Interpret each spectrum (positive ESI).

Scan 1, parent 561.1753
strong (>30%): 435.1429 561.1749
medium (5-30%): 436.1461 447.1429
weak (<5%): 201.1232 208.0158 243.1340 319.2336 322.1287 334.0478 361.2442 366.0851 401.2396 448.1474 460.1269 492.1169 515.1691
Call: Formula candidates: C23H33N2O12S+ 0.15. RT = 3.7 min

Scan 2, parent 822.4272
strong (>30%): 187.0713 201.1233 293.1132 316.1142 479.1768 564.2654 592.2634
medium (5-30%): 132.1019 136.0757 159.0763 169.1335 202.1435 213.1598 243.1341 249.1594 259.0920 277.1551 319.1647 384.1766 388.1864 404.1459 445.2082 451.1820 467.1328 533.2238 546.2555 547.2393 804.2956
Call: By mass alone: 159.0763 C6H11N2O3+, 136.0757 C8H10NO+, 132.1019 C6H14NO2+. RT = 3.7 min

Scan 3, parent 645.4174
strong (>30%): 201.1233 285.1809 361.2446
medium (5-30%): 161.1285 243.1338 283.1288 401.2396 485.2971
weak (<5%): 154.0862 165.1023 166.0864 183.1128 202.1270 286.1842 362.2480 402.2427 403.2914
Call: Tentative composition C30H57N6O9+. Estimated probability 0.68. RT = 3.7 min.
Chance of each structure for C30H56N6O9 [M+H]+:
- CCCCC(=O)NCCCCCN(O)C(=O)CCC(=O)NCCCCCN(O)C(=O)CCC(=O)NCCCCCN(O)C(C)=O, p=0.38
- CC(=O)N(O)CCCCCNC(=O)CCC(=O)N(O)CCCCCNC(=O)CCC(=O)N(O)CCCCCNC(=O)CC(C)C, p=0.09
- not listed, p=0.53
Peak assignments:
- 485.2971 C23H41N4O7+
- 401.2396 C18H33N4O6+
- 361.2446 C16H33N4O5+
- 283.1288 C13H19N2O5+
- 243.1338 C11H19N2O4+
- 201.1233 C9H17N2O3+
- 183.1128 C9H15N2O2+
- 161.1285 C7H17N2O2+

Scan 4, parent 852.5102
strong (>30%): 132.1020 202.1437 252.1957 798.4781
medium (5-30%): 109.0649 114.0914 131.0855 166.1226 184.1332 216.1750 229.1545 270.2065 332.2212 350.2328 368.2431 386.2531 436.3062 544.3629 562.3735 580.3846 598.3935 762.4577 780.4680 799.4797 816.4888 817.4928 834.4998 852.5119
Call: Ion C45H74NO14+, likely [M+H]+ of C45H73NO14; structure open. Estimated probability 0.86. RT = 3.7 min.
Peak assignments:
- 852.5119 precursor
- 834.4998 C45H72NO13+ loss of H2O
- 816.4888 C45H70NO12+ loss of 2 H2O
- 798.4781 C45H68NO11+ loss of 3 H2O
- 780.4680 C45H66NO10+ loss of H8O4
- 762.4577 C45H64NO9+ loss of H10O5
- 598.3935 C32H56NO9+
- 580.3846 C32H54NO8+
- 562.3735 C32H52NO7+
- 544.3629 C32H50NO6+
- 436.3062 C25H42NO5+
- 386.2531 C20H36NO6+
- 368.2431 C20H34NO5+
- 350.2328 C20H32NO4+
- 332.2212 C20H30NO3+
- 270.2065 C15H28NO3+
- 252.1957 C15H26NO2+
- 216.1750 C15H22N+
- 202.1437 C10H20NO3+
- 184.1332 C10H18NO2+
- 166.1226 C10H16NO+
- 132.1020 C6H14NO2+
- 131.0855 C10H11+
- 114.0914 C6H12NO+
- 109.0649 C7H9O+

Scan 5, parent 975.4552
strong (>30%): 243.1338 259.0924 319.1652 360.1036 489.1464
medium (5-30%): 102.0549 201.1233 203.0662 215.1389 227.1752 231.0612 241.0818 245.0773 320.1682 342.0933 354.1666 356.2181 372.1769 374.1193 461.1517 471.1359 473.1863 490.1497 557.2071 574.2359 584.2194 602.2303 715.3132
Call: Tentative composition C47H63N10O13+. Another ion of the same compound would help confirm this. Estimated probability 0.54. RT = 3.7 min.
Peak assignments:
- 259.0924 C10H15N2O6+
- 243.1338 C11H19N2O4+
- 241.0818 C10H13N2O5+
- 231.0612 C8H11N2O6+
- 227.1752 C12H23N2O2+
- 215.1389 C10H19N2O3+
- 203.0662 C7H11N2O5+
- 201.1233 C9H17N2O3+
- 102.0549 C4H8NO2+

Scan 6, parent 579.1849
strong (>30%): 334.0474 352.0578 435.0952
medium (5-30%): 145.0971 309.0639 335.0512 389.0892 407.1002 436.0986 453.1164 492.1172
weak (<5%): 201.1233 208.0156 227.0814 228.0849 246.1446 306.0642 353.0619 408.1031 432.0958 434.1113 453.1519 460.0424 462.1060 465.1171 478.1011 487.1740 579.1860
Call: Tentative composition C26H31N2O13+. Another ion of the same compound would help confirm this. Estimated probability 0.79. RT = 3.8 min.
Peak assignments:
- 579.1860 precursor
- 453.1164 C24H21O9+
- 435.0952 C23H17NO8+•
- 352.0578 C19H12O7+•
- 145.0971 C6H13N2O2+

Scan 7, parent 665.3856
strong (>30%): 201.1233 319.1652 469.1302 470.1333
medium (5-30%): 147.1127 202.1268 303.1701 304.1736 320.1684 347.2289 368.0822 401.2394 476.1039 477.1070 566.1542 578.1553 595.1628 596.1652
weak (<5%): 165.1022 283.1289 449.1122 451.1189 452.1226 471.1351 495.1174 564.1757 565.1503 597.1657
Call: Tentative composition C32H53N6O9+. Estimated probability 0.57. RT = 3.8 min.
Chance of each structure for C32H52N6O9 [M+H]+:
- legonoxamine H, O=CNCCCCCN(O)C(=O)CCC(=O)NCCCCCN(O)C(=O)CCC(=O)NCCCCCN(O)C(=O)Cc1ccccc1, p=0.08
- CC(=O)NCCCCCN(O)C(=O)CC(=O)NCCCCCN(O)C(=O)CCC(=O)NCCCCCN(O)C(=O)Cc1ccccc1 (in silico), p=0.08
- not listed, p=0.84
Peak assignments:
- 401.2394 C18H33N4O6+
- 368.0822 C13H14N5O8+
- 347.2289 C15H31N4O5+
- 303.1701 C17H23N2O3+
- 201.1233 C9H17N2O3+
- 165.1022 C9H13N2O+
- 147.1127 C6H15N2O2+

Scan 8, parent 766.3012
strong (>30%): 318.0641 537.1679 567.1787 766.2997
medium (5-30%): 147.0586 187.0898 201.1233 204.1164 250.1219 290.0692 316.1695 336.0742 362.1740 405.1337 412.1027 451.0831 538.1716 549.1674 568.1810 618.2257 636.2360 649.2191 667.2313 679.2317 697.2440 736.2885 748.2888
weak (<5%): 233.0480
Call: Losses from the precursor: H2O to 748.2888, CH2O to 736.2885. RT = 3.9 min

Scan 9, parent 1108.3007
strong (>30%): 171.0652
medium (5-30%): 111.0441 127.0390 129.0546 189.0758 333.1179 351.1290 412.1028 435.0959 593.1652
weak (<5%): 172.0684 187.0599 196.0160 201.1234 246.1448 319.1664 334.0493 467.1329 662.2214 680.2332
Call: By mass alone: 129.0546 C6H9O3+, 127.0390 C6H7O3+, 111.0441 C6H7O2+. RT = 3.9 min

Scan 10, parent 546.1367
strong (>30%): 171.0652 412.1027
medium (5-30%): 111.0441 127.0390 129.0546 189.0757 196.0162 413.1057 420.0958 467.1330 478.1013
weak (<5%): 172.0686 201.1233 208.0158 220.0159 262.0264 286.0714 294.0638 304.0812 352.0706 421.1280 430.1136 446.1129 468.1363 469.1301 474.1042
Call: By mass alone: 129.0546 C6H9O3+, 127.0390 C6H7O3+, 111.0441 C6H7O2+. RT = 3.9 min

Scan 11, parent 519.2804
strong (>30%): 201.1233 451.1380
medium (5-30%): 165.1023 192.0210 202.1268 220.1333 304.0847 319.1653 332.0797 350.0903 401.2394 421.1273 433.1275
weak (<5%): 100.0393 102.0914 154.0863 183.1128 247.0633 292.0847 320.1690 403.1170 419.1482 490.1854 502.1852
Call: [M+H]+ of C26H38N4O7, probably O=C(CCC(=O)N(O)CCCCCN1C(=O)CCC1=O)NCCCCCN(O)C(=O)Cc1ccccc1. Estimated probability 0.71. RT = 3.9 min.
Chance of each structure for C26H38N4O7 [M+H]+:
- O=C(CCC(=O)N(O)CCCCCN1C(=O)CCC1=O)NCCCCCN(O)C(=O)Cc1ccccc1, p=0.71
- not listed, p=0.29
Peak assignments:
- 401.2394 C18H33N4O6+
- 319.1653 C17H23N2O4+
- 220.1333 C13H18NO2+
- 201.1233 C9H17N2O3+
- 183.1128 C9H15N2O2+
- 165.1023 C9H13N2O+
- 102.0914 C5H12NO+

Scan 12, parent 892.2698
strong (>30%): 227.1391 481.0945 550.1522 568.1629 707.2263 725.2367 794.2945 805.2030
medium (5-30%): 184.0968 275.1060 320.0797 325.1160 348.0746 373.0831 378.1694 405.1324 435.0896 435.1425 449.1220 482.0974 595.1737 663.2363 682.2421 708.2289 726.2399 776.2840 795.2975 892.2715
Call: Losses from the precursor: H3PO4 to 794.2945, C12H20O10 to 568.1629. RT = 3.9 min

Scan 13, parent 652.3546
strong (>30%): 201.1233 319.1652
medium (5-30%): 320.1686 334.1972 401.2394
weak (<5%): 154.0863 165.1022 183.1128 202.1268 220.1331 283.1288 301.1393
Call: Tentative composition C29H51N5NaO10+. Another ion of the same compound would help confirm this. Estimated probability 0.69. RT = 3.9 min.
Peak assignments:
- 334.1972 C14H28N3O6+
- 319.1652 C17H23N2O4+
- 201.1233 C9H17N2O3+

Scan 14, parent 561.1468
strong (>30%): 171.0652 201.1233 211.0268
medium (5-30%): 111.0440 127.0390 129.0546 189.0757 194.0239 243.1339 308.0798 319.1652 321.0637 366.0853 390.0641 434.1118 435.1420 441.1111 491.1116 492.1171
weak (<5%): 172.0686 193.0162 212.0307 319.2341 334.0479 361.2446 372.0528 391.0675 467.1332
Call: By mass alone: 129.0546 C6H9O3+, 127.0390 C6H7O3+, 111.0440 C6H7O2+. RT = 4.2 min

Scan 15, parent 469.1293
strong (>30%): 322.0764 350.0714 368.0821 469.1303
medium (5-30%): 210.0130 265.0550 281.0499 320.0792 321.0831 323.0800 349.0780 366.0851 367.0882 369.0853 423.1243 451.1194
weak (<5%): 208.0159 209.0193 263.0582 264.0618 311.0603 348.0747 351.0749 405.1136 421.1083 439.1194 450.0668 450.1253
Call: Losses from the precursor: H2O to 451.1194. RT = 4.2 min

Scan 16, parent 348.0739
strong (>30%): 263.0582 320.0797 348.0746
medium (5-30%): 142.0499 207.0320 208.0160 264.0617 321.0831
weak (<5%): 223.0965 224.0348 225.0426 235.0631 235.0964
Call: Formula candidates: C15H15N3O5P+ 0.11; C16H15ClN3O4+ 0.10. Losses from the precursor: CO to 320.0797. By mass alone: 142.0499 C6H8NO3+. RT = 4.2 min

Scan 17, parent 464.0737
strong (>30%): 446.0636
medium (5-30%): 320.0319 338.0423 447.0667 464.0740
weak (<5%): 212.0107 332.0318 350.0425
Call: Formula candidates: C25H15NNaO7+ 0.85. Top candidate: [M+Na]+ of C25H15NO7. Losses from the precursor: H2O to 446.0636. RT = 4.2 min

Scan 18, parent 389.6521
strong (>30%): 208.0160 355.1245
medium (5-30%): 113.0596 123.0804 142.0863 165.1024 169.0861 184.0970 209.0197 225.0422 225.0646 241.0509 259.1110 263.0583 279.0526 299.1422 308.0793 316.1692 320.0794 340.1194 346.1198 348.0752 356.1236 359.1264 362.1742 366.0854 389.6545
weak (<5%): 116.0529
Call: By mass alone: 165.1024 C9H13N2O+, 142.0863 C7H12NO2+, 123.0804 C8H11O+, 113.0596 C6H9O2+. RT = 4.3 min

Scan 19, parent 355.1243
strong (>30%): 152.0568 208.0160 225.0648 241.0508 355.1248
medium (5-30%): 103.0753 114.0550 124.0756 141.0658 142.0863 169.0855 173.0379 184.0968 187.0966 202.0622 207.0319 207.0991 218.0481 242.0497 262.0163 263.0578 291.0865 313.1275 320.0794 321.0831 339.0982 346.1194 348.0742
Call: By mass alone: 142.0863 C7H12NO2+, 141.0658 C6H9N2O2+, 124.0756 C7H10NO+, 114.0550 C5H8NO2+, 103.0753 C5H11O2+. RT = 4.3 min

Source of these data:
Sample origin: Streptomyces sp.
Mass spectrometer: Q Exactive
Run details: extract: methanol; method: C18 reversed phase, positive mode DDA, Q Exactive; material: culture extract; time: 14 days; medium: ISP-2 agar
Data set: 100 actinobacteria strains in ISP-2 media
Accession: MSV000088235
